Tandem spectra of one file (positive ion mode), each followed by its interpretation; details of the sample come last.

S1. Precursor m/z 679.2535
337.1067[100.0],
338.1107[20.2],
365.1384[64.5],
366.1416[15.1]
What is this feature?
C38H40NaO10+; most likely C19H20O5 as [2M+Na]+. No structure assigned. This ion alone may not settle the call. Eluted at 394 s.

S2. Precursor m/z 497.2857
261.1227[4.3],
365.2028[5.6],
385.1104[4.3],
385.1540[24.9] = C20H27NaO4P+,
439.2041[7.8] = C24H33NaO4P+ (loss of C4H10),
441.2191[45.2] = C24H35NaO4P+ (loss of C4H8),
442.2267[8.5],
495.2755[19.3],
495.3655[7.5],
497.2854[100.0] = C28H43NaO4P+ precursor
Best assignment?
C28H43NaO4P+; most likely C28H43O4P as [M+Na]+. No structure assigned. Class: Organic phosphoric acids and derivatives. This ion alone may not settle the call. Eluted at 487 s.

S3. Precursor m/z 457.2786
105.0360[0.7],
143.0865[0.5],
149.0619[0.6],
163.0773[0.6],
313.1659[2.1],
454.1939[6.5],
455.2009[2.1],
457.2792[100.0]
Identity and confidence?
Ion formula probably C22H42NaO8+. Eluted at 399 s.

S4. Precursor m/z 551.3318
125.0023[2.7],
133.0861[2.1],
169.0325[2.4],
415.2560[2.5],
421.1872[2.8],
449.2640[6.8],
451.2792[3.9],
477.2598[8.6] = C29H34FN2O3+ (loss of C4H10O),
478.2587[3.0],
495.2683[6.3] = C29H36FN2O4+ (loss of C4H8),
549.3145[6.6],
551.3307[100.0] = C33H44FN2O4+ precursor
Annotation?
C33H44FN2O4+; most likely C33H43FN2O4 as [M+H]+. No structure assigned. A better scan would help confirm this. Eluted at 505 s.
Structure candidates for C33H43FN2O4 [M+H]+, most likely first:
- Cc1nc2c(cc(C3CCC(C)(C)CC3)n2C)c(-c2cc(F)c3c(c2C)CCCO3)c1C(OC(C)(C)C)C(=O)O 0.27
- something else 0.73

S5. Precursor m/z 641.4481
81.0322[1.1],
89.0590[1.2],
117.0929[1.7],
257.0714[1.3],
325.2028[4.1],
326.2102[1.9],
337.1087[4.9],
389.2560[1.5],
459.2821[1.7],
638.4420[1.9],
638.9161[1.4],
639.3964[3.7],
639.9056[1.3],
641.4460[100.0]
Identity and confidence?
Fragments with one fitting formula: 117.0929 C6H13O2+, 89.0590 C4H9O2+. Often a marker: 89.0590 (polyethylene glycol unit); isomers are possible. Eluted at 512 s.

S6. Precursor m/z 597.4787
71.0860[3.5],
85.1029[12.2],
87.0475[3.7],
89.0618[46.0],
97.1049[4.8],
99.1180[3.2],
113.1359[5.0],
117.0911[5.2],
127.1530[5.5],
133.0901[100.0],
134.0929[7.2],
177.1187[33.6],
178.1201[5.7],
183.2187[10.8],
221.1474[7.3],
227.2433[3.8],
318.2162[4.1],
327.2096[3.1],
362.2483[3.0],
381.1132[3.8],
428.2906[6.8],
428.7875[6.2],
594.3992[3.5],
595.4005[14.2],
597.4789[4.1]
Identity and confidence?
Fragments with one fitting formula: 89.0618 C4H9O2+, 85.1029 C6H13+. Often a marker: 89.0618 (polyethylene glycol unit); isomers are possible. Eluted at 440 s.

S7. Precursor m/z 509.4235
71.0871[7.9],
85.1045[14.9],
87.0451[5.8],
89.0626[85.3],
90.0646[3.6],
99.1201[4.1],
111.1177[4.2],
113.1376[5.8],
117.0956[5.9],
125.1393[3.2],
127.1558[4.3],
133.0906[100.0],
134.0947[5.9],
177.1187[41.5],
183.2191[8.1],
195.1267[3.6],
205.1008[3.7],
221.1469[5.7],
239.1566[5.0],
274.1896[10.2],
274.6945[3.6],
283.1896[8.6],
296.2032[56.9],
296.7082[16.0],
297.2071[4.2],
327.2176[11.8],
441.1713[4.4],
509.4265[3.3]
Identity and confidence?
Fragments with one fitting formula: 87.0451 C4H7O2+, 71.0871 C5H11+. Eluted at 448 s.

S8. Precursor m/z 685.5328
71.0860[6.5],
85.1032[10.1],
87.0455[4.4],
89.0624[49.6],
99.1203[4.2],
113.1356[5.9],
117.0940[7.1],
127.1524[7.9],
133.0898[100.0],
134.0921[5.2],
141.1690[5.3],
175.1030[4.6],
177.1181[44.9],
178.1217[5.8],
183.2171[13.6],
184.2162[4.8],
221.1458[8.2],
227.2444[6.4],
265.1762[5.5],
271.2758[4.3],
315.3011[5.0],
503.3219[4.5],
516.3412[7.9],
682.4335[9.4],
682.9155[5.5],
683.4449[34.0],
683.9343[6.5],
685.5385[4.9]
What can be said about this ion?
Fragments with one fitting formula: 85.1032 C6H13+, 71.0860 C5H11+. Eluted at 437 s.

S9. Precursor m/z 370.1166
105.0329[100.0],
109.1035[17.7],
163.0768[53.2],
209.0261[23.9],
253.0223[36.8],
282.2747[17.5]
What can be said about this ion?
Candidate ion formulas, none certain: C16H20NO9+ (77% of fragment height). Eluted at 396 s.

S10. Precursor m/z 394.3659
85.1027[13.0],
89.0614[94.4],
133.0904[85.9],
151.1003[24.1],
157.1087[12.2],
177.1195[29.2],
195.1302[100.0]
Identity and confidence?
Fragments with one fitting formula: 89.0614 C4H9O2+, 85.1027 C6H13+. Often a marker: 89.0614 (polyethylene glycol unit); isomers are possible. Eluted at 458 s.

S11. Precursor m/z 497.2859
149.0662[5.6],
385.1581[11.5] = C20H27NaO4P+,
441.2223[39.9] = C24H35NaO4P+ (loss of C4H8),
442.2213[11.5],
495.2667[8.3],
497.2859[100.0] = C28H43NaO4P+ precursor
What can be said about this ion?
C28H43NaO4P+; most likely C28H43O4P as [M+Na]+. No structure assigned. Class: Organic phosphoric acids and derivatives. This ion alone may not settle the call. Eluted at 489 s.

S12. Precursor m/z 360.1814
105.0332[89.3] = C7H5O+,
106.0370[6.1],
163.0759[100.0] = C10H11O2+,
164.0795[8.0],
179.0026[3.7],
197.0130[7.5],
215.0234[12.5]
What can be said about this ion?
[M+NH4]+ of C20H22O5; best candidate, uncertain: Di(propylene glycol) dibenzoate, CC(COCC(C)OC(=O)c1ccccc1)OC(=O)c1ccccc1. Class: Benzene and substituted derivatives. Eluted at 404 s.
Structure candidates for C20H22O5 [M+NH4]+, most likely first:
- Di(propylene glycol) dibenzoate, CC(COCC(C)OC(=O)c1ccccc1)OC(=O)c1ccccc1 0.62
- 2-(2-benzoyloxypropoxy)propyl benzoate, CC(COC(=O)c1ccccc1)OCC(C)OC(=O)c1ccccc1 0.14
- 2-(1-benzoyloxypropan-2-yloxy)propyl benzoate, CC(COC(=O)c1ccccc1)OC(C)COC(=O)c1ccccc1 0.06
- 3-(3-benzoyloxypropoxy)propyl benzoate, O=C(OCCCOCCCOC(=O)c1ccccc1)c1ccccc1 0.04
- something else 0.14

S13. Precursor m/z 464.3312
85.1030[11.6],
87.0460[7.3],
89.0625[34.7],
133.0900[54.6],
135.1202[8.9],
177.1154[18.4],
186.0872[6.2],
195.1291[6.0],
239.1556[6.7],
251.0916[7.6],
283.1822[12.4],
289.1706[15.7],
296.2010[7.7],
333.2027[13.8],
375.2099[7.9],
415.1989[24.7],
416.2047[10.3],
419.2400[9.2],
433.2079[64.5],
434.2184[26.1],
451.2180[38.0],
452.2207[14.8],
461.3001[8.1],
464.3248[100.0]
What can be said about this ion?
Fragments with one fitting formula: 87.0460 C4H7O2+, 85.1030 C6H13+. Eluted at 435 s.

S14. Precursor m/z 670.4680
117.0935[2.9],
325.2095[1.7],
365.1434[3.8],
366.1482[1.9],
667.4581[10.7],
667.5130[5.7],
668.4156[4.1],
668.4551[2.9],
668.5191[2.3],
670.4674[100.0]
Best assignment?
Ion formula probably C38H65NNaO7+. This ion alone may not settle the call. Eluted at 523 s.

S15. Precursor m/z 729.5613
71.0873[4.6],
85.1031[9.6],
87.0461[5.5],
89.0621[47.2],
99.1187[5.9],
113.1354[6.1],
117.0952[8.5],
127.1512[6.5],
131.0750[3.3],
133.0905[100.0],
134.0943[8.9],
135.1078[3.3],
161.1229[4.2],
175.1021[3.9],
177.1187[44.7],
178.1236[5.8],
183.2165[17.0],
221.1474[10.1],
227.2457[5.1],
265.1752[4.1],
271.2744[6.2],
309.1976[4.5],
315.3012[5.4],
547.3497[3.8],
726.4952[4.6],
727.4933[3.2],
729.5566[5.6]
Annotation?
Fragments with one fitting formula: 99.1187 C7H15+, 87.0461 C4H7O2+, 85.1031 C6H13+. Eluted at 444 s.

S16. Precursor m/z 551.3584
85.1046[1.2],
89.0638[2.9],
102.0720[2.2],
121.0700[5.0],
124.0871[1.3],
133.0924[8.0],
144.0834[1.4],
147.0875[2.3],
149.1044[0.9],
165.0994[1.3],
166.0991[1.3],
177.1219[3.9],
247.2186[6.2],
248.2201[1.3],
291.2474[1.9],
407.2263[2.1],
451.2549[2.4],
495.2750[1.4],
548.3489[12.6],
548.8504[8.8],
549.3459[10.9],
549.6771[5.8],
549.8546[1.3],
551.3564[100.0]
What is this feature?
Ion formula probably C29H52NaO8+. This ion alone may not settle the call. Eluted at 420 s.

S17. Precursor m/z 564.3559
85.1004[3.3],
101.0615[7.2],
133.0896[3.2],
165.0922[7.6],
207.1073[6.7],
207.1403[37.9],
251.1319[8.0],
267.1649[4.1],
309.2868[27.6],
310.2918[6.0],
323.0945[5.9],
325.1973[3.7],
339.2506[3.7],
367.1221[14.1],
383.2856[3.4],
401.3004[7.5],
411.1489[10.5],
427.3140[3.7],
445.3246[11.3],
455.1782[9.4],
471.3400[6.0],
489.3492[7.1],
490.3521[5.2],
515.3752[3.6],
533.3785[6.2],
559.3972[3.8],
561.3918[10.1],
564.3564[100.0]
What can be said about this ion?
Losses from the precursor: C2H2O3 to 490.3521. Fragments with one fitting formula: 101.0615 C5H9O2+, 85.1004 C6H13+. Eluted at 510 s.

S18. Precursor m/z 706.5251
59.0498[7.2] = C3H7O+,
79.0658[10.1],
87.0447[34.6] = C4H7O2+,
99.0817[25.6] = C6H11O+,
108.0867[52.9],
115.0770[45.8] = C6H11O2+,
117.0919[75.4] = C6H13O2+,
137.1098[26.9],
157.1253[36.7],
166.1321[22.1],
175.1356[94.2],
195.1528[7.9],
233.1784[31.9],
251.1917[7.1],
291.2262[7.1],
309.2411[11.3] = C19H33O3+,
323.0961[7.7],
357.2651[15.0],
365.1413[100.0],
366.1491[13.3],
367.2760[9.2],
385.3362[6.7],
401.2973[17.9],
702.9647[21.3],
703.4566[24.7],
703.5490[15.6],
703.6401[13.8],
704.5415[9.8]
Which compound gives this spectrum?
Ion formula probably C41H73NO6P+. This ion alone may not settle the call. Eluted at 550 s.

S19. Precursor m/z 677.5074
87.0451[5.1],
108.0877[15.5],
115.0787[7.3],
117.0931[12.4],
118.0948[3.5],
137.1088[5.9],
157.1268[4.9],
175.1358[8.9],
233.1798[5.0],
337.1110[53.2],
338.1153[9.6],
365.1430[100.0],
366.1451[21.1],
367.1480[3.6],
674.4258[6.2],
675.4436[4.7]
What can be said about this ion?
Ion formula probably C37H70N2NaO7+. A better scan would help confirm this. Eluted at 537 s.

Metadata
Organism or sample type: Homo sapiens
Mass spectrometer: maXis
Preparation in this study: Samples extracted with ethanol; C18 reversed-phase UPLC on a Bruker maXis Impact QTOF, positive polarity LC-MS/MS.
Method: C18 RP-UPLC maXis Impact positive mode
Material: skin swab
Clinical group: healthy late preterm infant
MassIVE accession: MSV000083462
